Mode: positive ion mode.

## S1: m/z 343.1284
peaks = [(65.042,74),(70.070,116),(101.027,186),(121.062,51),(178.049,185,"C7H9NNaO3+"),(184.108,689),(213.076,67,"C10H13O5+"),(297.104,159),(325.115,999,"C16H18N2NaO4+ (loss of H2O)")]
Result: Ion formula probably C16H20N2NaO5+. This ion alone may not settle the call. Confidence 0.64. Observed at 663 s.

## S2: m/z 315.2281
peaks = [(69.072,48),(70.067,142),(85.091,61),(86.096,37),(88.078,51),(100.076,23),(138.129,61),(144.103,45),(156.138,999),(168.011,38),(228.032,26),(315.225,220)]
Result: Ranked ion formulas (unconfirmed): C16H31N2O4+, score 0.34. Low-mass fragments fit 138.129 C9H16N+. Observed at 678 s.

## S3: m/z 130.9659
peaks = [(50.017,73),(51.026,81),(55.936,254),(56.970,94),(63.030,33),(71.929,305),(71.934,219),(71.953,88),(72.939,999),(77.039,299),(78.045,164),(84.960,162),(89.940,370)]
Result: Reads as inorganic or metal-containing ion. Confidence 0.80. Observed at 668 s.

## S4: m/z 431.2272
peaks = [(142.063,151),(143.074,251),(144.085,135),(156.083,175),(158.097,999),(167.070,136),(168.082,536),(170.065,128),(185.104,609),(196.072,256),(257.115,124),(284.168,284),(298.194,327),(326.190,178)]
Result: Low-mass fragments fit 158.097 C11H12N+. Observed at 659 s.

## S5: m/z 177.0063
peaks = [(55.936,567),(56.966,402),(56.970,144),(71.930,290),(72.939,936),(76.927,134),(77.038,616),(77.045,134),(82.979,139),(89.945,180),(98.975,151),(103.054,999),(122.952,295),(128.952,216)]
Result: Reads as inorganic or metal-containing ion. Confidence 0.80. Observed at 676 s.

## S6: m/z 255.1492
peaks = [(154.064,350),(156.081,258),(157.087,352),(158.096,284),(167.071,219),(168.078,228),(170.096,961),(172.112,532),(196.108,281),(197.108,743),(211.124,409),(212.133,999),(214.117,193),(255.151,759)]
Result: Low-mass fragments fit 172.112 C12H14N+, 156.081 C11H10N+. Observed at 670 s.

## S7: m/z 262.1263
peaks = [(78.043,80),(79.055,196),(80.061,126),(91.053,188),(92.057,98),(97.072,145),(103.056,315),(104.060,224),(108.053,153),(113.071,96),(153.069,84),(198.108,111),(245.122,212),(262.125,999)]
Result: Low-mass fragments fit 113.071 C5H9N2O+, 79.055 C6H7+. Observed at 657 s.

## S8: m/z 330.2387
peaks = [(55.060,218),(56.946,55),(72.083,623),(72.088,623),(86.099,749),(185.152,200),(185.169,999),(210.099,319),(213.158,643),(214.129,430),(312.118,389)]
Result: Ion formula probably C16H32N3O4+. Some main peaks are unassigned, so the spectrum may be mixed. Observed at 669 s.

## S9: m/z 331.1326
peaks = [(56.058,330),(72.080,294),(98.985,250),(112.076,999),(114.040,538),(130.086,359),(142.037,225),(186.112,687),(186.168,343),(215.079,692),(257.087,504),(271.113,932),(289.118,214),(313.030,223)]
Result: Losses from the precursor: C2H4O2 to 271.113. Low-mass fragments fit 72.080 C4H10N+. Observed at 660 s.

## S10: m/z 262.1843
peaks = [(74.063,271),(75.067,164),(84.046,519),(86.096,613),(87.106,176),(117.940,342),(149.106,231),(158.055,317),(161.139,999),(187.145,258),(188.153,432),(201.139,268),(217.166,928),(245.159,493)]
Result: Losses from the precursor: NH3 to 245.159. Low-mass fragments fit 86.096 C5H12N+. Possible markers: 86.096 (leucine or isoleucine immonium). Observed at 664 s.

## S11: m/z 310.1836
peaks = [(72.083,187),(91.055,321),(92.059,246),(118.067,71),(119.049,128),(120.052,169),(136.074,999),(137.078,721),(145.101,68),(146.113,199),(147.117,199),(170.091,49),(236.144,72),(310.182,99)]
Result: Ion C16H25N2O4+, likely [M+H]+ of C16H24N2O4; structure open. Class: Carboxylic acids and derivatives. What was isolated is the M+1 isotope of that ion. Confidence 0.87. Observed at 659 s.

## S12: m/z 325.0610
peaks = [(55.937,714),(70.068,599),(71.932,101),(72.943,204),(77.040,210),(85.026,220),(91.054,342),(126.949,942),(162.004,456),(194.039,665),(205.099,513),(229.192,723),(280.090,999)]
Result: Low-mass fragments fit 91.054 C7H7+, 77.040 C6H5+. Possible markers: 91.054 (benzyl or tropylium). Observed at 665 s.

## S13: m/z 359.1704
peaks = [(97.042,94),(128.053,162),(142.068,142),(144.078,999,"C5H10N3O2+"),(154.065,208,"C11H8N+"),(156.080,119,"C11H10N+"),(170.076,125),(171.077,577,"C7H11N2O3+"),(171.093,250,"C11H11N2+"),(199.059,101,"C7H9N3O4+•"),(199.084,337,"C7H11N4O3+"),(267.106,351),(312.940,169),(325.128,172)]
Result: Ion C18H23N4O4+, likely [M+H]+ of C18H22N4O4; structure open. Confidence 0.78. Observed at 676 s.
Possible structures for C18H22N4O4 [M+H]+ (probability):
COCCNC(=O)CC1NC(=O)N(CCc2c[nH]c3ccccc23)C1=O, p=0.46
other, p=0.54

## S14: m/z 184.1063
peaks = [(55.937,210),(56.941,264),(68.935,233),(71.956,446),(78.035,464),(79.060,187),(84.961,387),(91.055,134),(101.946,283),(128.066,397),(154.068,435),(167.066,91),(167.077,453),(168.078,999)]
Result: No confident match or formula. Observed at 664 s.

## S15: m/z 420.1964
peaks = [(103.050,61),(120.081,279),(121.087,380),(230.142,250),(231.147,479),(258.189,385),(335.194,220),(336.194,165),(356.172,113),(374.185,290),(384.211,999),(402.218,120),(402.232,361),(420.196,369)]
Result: Ion formula probably C20H27N4O6+. What was isolated is the M+1 isotope of that ion. Observed at 656 s.

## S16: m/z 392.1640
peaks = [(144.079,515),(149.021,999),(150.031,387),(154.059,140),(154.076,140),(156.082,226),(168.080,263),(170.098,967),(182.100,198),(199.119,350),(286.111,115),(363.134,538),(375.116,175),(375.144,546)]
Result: Low-mass fragments fit 170.098 C12H12N+, 156.082 C11H10N+. Observed at 679 s.

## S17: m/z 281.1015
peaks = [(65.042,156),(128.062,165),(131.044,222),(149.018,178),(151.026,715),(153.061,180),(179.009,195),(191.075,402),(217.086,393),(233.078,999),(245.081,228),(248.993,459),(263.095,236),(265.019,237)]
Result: Losses from the precursor: 2 H2O to 245.081, CH2O2 + H2O to 217.086. Observed at 674 s.

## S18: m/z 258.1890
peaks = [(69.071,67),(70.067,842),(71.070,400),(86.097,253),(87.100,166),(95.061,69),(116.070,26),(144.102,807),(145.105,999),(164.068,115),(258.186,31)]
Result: Ion formula C13H25N2O3+; adduct and structure open. What was isolated is the M+1 isotope of that ion. Observed at 662 s.

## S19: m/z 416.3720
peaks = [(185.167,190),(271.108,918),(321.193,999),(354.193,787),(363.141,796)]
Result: Ion formula probably C24H50NO4+. Observed at 665 s.

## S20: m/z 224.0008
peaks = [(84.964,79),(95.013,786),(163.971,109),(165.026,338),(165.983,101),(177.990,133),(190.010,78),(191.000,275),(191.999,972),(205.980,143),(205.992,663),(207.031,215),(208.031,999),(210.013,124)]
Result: Losses from the precursor: H2O to 205.992. Low-mass fragments fit 95.013 C5H3O2+. Observed at 667 s.

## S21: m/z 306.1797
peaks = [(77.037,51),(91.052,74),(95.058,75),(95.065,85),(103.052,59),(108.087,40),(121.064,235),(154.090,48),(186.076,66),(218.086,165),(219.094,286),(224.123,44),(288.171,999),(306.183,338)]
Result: Ranked ion formulas (unconfirmed): C16H24N3O3+, score 0.45. Losses from the precursor: H2O to 288.171. Observed at 659 s.

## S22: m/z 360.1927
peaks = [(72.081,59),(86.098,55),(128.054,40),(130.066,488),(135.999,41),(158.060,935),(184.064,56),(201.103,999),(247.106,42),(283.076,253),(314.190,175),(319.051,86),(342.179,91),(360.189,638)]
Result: Ranked ion formulas (unconfirmed): C17H31NO5P+, score 0.76. If right, neutral C17H30NO5P, [M+H]+. Under C17H31NO5P+: fragment formulas: 314.190 C16H29NO3P+, 158.060 C10H8NO+, 130.066 C9H8N+, 72.081 C4H10N+. Losses from the precursor: CH2O2 to 314.190. Observed at 653 s.

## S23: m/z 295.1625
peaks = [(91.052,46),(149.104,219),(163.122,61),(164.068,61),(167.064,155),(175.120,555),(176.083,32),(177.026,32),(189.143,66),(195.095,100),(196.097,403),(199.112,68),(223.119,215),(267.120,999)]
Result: Ion formula probably C13H24N2NaO4+. A better scan would help confirm this. Observed at 670 s.

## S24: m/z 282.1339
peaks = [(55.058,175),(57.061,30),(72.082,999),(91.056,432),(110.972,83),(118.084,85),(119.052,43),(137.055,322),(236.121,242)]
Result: Ion C14H20NO5+, likely [M+H]+ of C14H19NO5; structure open. Observed at 667 s.

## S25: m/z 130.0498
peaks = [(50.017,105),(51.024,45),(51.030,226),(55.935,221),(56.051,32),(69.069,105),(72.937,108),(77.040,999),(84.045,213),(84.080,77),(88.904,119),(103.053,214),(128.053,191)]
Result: Ion formula C5H8NO3+; adduct and structure open. Some main peaks are unassigned, so the spectrum may be mixed. Observed at 677 s.

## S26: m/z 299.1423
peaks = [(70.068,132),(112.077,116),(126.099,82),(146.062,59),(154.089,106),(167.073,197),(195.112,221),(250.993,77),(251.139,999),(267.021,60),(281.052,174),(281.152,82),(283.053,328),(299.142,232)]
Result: Losses from the precursor: CH4S to 251.139. Low-mass fragments fit 112.077 C6H10NO+. Observed at 664 s.

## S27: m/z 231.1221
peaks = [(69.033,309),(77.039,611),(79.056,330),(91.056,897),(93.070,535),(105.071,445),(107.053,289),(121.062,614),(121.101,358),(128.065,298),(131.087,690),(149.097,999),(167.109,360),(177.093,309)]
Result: Ion formula probably C11H19O5+. This spectrum alone may not be enough to confirm it. Observed at 665 s.

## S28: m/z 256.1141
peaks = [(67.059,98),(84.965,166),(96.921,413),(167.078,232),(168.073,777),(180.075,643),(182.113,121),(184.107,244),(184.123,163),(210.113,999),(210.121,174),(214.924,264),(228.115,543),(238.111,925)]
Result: Ion formula probably C15H15N2O2+. What was isolated is the M+1 isotope of that ion. Observed at 656 s.

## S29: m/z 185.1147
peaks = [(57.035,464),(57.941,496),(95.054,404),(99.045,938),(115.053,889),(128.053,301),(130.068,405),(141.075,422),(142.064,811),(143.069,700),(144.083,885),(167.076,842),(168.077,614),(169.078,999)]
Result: Losses from the precursor: C3H6 to 143.069. Observed at 658 s.

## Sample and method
Source given for the study: vinegar
MS platform: Agilent 5977B,  TripleTOF5600
This injection: material: commercial vinegar
Data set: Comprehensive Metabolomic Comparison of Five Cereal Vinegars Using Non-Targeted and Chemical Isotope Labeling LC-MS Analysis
